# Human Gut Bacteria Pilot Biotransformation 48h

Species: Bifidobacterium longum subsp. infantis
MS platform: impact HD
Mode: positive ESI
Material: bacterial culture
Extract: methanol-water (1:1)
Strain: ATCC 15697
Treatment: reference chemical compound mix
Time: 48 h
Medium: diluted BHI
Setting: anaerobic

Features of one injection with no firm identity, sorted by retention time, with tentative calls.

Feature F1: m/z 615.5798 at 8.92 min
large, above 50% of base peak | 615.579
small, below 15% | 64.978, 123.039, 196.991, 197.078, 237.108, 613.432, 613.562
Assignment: Ion formula probably C38H76N2NaO2+.

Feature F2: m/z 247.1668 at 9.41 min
large, above 50% of base peak | 124.087 [C6H10N3+]
medium, 15-50% | 148.086 [C8H10N3+ loss of C4H9N3]
small, below 15% | 83.062, 107.059 [C6H7N2+], 165.113 [C8H13N4+ loss of C4H6N2]
Assignment: Ion formula probably C12H19N6+. (p = 0.74)

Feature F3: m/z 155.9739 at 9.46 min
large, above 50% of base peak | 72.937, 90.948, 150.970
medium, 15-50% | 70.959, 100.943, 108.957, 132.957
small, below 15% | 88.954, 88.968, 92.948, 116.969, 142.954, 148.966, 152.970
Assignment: Likely inorganic or metal-containing ion. (p = 0.80)

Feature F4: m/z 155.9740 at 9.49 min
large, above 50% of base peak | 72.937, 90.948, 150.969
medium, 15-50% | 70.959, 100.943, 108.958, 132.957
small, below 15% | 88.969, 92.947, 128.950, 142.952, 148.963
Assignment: Likely inorganic or metal-containing ion. (p = 0.80)

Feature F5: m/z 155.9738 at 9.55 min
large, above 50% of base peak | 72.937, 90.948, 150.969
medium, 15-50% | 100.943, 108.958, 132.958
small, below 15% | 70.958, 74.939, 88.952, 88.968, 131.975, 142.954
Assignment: Likely inorganic or metal-containing ion. (p = 0.80)

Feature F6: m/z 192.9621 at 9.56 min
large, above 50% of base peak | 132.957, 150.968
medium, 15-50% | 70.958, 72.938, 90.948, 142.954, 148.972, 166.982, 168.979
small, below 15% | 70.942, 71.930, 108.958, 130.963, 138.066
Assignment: Likely inorganic or metal-containing ion. (p = 0.80)

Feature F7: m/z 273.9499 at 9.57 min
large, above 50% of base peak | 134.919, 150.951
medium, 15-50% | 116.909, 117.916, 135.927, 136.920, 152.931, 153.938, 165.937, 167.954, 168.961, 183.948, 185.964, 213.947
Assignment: Likely inorganic or metal-containing ion. (p = 0.80)

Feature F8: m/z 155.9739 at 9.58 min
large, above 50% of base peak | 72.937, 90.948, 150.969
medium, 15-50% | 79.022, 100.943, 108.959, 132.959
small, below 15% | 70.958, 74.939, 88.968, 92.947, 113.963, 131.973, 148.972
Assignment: Likely inorganic or metal-containing ion. (p = 0.80)

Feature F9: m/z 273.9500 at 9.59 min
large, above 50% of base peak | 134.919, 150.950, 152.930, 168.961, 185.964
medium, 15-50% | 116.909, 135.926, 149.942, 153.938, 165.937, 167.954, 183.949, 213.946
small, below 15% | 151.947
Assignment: Likely inorganic or metal-containing ion. (p = 0.80)

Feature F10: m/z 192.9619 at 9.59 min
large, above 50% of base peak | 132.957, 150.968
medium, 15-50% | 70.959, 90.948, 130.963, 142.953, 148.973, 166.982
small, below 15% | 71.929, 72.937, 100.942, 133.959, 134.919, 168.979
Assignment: Likely inorganic or metal-containing ion. (p = 0.80)

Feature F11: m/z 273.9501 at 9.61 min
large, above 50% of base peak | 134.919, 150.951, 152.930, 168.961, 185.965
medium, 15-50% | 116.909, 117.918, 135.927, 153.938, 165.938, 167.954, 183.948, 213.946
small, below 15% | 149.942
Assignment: Likely inorganic or metal-containing ion. (p = 0.80)

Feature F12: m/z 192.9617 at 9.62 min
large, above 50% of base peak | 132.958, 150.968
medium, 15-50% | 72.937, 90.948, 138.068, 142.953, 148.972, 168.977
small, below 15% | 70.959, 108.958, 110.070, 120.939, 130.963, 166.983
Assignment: Likely inorganic or metal-containing ion. (p = 0.80)

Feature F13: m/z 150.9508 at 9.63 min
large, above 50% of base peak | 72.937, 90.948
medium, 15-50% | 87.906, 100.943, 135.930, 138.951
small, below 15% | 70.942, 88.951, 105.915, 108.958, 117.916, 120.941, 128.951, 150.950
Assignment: Likely inorganic or metal-containing ion. (p = 0.80)

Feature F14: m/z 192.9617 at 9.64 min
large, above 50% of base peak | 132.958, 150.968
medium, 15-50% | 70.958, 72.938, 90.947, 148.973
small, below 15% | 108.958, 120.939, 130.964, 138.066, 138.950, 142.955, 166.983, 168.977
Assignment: Likely inorganic or metal-containing ion. (p = 0.80)

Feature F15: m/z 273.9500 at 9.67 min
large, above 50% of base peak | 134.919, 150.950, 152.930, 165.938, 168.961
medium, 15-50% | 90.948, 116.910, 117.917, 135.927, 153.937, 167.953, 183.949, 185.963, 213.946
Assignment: Likely inorganic or metal-containing ion. (p = 0.80)
